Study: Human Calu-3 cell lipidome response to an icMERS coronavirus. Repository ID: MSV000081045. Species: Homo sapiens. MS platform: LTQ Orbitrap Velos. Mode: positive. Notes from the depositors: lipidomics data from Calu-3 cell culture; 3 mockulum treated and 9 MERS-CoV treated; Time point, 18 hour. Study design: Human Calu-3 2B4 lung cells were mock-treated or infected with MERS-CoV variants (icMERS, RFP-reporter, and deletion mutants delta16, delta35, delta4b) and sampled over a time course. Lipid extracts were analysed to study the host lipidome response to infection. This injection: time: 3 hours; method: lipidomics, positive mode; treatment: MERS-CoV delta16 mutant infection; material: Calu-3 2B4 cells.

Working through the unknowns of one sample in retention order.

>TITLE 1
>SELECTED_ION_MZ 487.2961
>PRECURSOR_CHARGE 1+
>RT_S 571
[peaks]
#1 319.1089 182 C17H20O4P+
#2 375.1716 999 C21H28O4P+
#3 431.2342 141 C25H36O4P+ (loss of C4H8)
-> Tentatively CC(C)(C)c1cc2c(c(C(C)(C)C)c1)OP(=O)(O)Oc1c(cc(C(C)(C)C)cc1C(C)(C)C)C2 (C29H43O4P, [M+H]+).
Candidates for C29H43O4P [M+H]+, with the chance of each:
- CC(C)(C)c1cc2c(c(C(C)(C)C)c1)OP(=O)(O)Oc1c(cc(C(C)(C)C)cc1C(C)(C)C)C2, p=0.54
- CC(C)(C)c1ccc2c(C(C)(C)C)c1Cc1c(C(C)(C)C)ccc(c1C(C)(C)C)OP(=O)(O)O2, p=0.04
- COP1(=O)Oc2c(cc(C(C)(C)C)cc2C(C)(C)C)-c2cc(C(C)(C)C)cc(C(C)(C)C)c2O1, p=0.04
- CC(C)(C)c1cc2c(c(C(C)(C)C)c1)Cc1c(cc(C(C)(C)C)cc1C(C)(C)C)OP(=O)(O)O2, p=0.04
- other, p=0.34

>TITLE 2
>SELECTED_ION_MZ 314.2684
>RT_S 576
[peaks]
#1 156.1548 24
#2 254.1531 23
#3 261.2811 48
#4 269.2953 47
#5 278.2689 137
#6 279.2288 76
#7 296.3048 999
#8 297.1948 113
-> Tentative composition C18H36NO3+. Some main peaks are unassigned, so the spectrum may be mixed.

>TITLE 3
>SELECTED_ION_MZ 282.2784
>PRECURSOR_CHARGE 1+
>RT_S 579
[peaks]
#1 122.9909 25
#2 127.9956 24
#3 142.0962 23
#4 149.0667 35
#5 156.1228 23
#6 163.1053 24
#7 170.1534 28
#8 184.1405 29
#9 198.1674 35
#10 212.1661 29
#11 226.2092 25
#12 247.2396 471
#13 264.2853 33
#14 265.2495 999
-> The ion is C18H36NO+.

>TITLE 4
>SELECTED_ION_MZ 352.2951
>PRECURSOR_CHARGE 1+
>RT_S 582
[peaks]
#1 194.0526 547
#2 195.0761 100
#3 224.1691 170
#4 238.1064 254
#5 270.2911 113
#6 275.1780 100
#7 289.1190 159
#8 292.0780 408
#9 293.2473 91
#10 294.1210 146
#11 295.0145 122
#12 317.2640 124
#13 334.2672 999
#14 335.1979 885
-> Tentative composition C20H38N3O2+. This scan alone may not settle the call. Some main peaks are unassigned, so the spectrum may be mixed.

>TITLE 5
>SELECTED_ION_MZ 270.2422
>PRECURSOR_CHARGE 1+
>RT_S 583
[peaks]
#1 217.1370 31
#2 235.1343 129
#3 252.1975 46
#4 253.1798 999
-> The ion is C16H32NO2+. This scan alone may not settle the call. Some main peaks are unassigned, so the spectrum may be mixed.

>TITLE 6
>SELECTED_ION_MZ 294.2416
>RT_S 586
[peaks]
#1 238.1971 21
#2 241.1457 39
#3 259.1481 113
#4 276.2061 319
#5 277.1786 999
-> The ion is C18H32NO2+. This scan alone may not settle the call. Some main peaks are unassigned, so the spectrum may be mixed.

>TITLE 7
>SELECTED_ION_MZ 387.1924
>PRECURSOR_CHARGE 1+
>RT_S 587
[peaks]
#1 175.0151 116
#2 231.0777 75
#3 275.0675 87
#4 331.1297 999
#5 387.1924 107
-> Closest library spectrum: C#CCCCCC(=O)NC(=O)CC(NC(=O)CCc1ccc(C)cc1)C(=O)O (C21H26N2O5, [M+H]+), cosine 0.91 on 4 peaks; too weak to name it. Ranked ion formulas (unconfirmed): C19H32O6P+ (100% of fragment height). Precursor loses C4H8 to 331.1297.

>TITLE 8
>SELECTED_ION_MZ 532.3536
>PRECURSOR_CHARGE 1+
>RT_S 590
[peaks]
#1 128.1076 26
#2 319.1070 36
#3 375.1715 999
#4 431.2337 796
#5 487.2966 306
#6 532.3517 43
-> Ranked ion formulas (unconfirmed): C31H51NO4P+ (76% of fragment height). If right, neutral C31H50NO4P, [M+H]+. Under C31H51NO4P+: peaks explained: 487.2966 C29H44O4P+, 431.2337 C25H36O4P+, 375.1715 C21H28O4P+. Precursor loses C2H7N to 487.2966.

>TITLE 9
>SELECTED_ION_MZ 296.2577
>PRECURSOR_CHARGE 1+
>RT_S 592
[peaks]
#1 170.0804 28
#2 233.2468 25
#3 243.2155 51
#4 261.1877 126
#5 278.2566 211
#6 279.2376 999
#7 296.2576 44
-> The ion is C18H34NO2+. This scan alone may not settle the call. Some main peaks are unassigned, so the spectrum may be mixed.

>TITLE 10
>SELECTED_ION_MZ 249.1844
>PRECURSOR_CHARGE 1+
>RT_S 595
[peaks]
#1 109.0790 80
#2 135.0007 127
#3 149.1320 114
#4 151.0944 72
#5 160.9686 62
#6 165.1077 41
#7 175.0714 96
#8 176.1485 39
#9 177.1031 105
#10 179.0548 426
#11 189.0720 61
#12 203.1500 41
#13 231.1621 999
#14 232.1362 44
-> The ion is C16H25O2+. This scan alone may not settle the call. Some main peaks are unassigned, so the spectrum may be mixed.

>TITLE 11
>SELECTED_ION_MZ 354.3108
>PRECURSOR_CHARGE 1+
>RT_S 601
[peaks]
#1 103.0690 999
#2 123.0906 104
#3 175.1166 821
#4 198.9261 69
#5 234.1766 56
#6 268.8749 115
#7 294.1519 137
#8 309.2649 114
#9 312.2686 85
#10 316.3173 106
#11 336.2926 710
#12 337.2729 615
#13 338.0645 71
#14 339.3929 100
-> Reads as siloxane background ion. This scan alone may not settle the call.

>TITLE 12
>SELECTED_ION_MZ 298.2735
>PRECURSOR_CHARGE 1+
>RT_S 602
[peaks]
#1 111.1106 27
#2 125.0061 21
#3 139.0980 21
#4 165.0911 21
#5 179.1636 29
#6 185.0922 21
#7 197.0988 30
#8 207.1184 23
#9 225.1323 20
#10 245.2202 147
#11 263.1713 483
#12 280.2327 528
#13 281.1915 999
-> Tentative composition C18H36NO2+. This scan alone may not settle the call. Some main peaks are unassigned, so the spectrum may be mixed.

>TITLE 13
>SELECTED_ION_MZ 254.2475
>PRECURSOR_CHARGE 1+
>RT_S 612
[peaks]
#1 109.0784 28
#2 123.1148 31
#3 128.0551 32
#4 135.1344 41
#5 137.1438 28
#6 149.1191 31
#7 153.1529 27
#8 156.1932 30
#9 163.1729 40
#10 184.1856 42
#11 219.2095 568 C16H27+ (loss of H2O + NH3)
#12 236.2590 78
#13 237.2443 999
#14 238.1697 38
-> Tentative composition C16H32NO+.

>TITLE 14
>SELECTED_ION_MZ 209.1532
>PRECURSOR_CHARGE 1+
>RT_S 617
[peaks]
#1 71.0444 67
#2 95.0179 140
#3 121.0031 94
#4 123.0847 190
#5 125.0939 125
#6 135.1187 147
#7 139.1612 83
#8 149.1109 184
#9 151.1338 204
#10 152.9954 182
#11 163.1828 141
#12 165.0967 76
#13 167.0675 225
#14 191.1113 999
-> The ion is C13H21O2+. This scan alone may not settle the call. Some main peaks are unassigned, so the spectrum may be mixed.

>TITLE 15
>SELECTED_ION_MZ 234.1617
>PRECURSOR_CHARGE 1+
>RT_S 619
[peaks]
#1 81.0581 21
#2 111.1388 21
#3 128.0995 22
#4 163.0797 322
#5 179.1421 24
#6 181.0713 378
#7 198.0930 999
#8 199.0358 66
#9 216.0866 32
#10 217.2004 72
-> Tentative composition C12H25ClNO+. This scan alone may not settle the call. Some main peaks are unassigned, so the spectrum may be mixed.

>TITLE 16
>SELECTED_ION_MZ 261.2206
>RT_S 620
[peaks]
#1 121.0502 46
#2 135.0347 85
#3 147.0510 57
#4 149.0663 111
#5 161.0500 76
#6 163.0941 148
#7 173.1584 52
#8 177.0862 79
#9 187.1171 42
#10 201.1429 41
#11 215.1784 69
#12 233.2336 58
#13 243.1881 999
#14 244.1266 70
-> Tentative composition C18H29O+. This scan alone may not settle the call. Some main peaks are unassigned, so the spectrum may be mixed.

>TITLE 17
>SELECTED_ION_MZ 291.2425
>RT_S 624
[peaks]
#1 207.1367 8
#2 274.2162 12 C18H28NO+ (loss of NH3)
#3 291.2426 999 C18H31N2O+ precursor
-> C18H31N2O+; most likely C18H30N2O as [M+H]+. No structure assigned.

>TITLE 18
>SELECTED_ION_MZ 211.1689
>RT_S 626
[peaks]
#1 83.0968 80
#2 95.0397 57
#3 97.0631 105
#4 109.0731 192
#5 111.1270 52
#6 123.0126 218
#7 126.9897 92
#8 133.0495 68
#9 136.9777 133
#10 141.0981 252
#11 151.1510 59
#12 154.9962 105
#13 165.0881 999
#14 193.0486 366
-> The ion is C13H23O2+. This scan alone may not settle the call. Some main peaks are unassigned, so the spectrum may be mixed.

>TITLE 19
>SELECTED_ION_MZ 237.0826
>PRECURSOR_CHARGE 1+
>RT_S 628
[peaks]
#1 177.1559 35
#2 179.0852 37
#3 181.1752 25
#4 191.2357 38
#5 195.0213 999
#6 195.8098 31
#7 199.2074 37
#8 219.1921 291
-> Likely calcium adduct ion: CaC8H21O3S+. This scan alone may not settle the call.

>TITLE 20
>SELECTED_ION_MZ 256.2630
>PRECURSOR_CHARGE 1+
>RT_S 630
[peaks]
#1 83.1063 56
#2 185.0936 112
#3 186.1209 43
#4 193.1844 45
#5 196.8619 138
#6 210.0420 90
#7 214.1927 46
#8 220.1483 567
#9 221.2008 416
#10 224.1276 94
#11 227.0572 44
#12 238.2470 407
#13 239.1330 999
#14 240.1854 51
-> Tentative composition C16H34NO+. This scan alone may not settle the call.

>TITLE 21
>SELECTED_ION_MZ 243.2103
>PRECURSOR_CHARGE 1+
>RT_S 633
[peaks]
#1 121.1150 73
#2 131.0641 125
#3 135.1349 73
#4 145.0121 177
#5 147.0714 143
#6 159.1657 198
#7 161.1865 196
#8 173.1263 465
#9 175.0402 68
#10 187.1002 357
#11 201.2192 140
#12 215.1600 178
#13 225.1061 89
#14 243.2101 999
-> The ion is C18H27+. This scan alone may not settle the call. Some main peaks are unassigned, so the spectrum may be mixed.

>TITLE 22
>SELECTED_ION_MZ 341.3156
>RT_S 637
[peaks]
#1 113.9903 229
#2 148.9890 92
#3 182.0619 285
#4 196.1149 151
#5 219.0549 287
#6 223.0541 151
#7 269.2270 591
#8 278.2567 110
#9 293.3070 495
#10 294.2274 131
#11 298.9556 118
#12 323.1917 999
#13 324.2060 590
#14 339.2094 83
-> Tentative composition C20H41N2O2+. This scan alone may not settle the call. Some main peaks are unassigned, so the spectrum may be mixed.

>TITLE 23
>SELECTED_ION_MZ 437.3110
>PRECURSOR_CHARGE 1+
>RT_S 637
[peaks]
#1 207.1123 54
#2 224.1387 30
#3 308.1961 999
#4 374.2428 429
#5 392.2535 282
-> Ranked ion formulas (unconfirmed): C23H41N4O4+ (100% of fragment height). If right, neutral C23H40N4O4, [M+H]+. Under C23H41N4O4+: fragments: 392.2535 C21H34N3O4+, 374.2428 C21H32N3O3+, 308.1961 C16H26N3O3+, 207.1123 C11H15N2O2+. Precursor loses C2H7N to 392.2535.

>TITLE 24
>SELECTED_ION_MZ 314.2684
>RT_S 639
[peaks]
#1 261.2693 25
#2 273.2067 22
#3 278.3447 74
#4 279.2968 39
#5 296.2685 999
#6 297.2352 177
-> Tentative composition C18H36NO3+. This ion alone may not settle the call. Some main peaks are unassigned, so the spectrum may be mixed.

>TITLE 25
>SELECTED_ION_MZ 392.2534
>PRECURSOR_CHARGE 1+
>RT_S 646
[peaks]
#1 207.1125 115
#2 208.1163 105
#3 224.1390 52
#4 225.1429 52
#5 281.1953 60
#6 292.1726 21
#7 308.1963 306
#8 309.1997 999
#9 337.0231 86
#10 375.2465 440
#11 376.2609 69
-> The ion is C21H34N3O4+. This scan alone may not settle the call. Some main peaks are unassigned, so the spectrum may be mixed.

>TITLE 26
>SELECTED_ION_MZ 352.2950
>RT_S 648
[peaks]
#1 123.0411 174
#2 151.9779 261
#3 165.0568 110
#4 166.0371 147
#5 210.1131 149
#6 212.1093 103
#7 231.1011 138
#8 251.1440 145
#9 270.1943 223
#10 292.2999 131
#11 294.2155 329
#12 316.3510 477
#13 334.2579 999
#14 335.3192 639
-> Tentative composition C20H38N3O2+. This scan alone may not settle the call.

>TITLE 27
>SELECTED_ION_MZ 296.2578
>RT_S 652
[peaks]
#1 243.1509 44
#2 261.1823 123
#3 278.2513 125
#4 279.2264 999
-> Tentative composition C18H34NO2+. Some main peaks are unassigned, so the spectrum may be mixed.

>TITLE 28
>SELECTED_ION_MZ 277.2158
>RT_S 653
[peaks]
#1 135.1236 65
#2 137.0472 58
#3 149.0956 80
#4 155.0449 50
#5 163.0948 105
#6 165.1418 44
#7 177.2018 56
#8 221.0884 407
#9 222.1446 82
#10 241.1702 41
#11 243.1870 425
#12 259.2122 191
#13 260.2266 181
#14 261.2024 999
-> The ion is C18H29O2+. This scan alone may not settle the call. Some main peaks are unassigned, so the spectrum may be mixed.

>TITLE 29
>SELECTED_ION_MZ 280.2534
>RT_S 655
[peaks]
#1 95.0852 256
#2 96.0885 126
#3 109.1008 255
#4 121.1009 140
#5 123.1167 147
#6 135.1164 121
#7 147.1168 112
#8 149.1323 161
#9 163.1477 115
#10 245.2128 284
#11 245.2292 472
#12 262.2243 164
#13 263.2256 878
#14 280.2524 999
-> Unknown.
